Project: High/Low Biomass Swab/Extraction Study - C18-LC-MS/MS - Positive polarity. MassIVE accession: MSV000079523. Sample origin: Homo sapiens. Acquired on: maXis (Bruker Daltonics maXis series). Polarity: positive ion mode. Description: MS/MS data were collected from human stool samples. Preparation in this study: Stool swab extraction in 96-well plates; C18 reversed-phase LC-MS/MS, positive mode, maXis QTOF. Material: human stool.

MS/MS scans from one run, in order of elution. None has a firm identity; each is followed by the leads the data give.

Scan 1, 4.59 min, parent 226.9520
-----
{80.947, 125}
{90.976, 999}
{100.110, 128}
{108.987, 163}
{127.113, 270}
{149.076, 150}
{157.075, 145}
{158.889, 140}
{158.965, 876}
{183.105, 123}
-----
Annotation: Losses from the precursor: C5H8 to 158.889.

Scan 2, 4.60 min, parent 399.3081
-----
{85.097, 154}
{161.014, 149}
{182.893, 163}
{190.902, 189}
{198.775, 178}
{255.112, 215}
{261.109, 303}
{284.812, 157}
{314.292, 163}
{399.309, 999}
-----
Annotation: No confident match or formula.

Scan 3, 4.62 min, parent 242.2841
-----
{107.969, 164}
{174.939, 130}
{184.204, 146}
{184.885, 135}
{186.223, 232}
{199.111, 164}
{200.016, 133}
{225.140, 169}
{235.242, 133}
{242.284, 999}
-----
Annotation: Composition C16H36N+; not identified further. Some main peaks are unassigned, so the spectrum may be mixed.
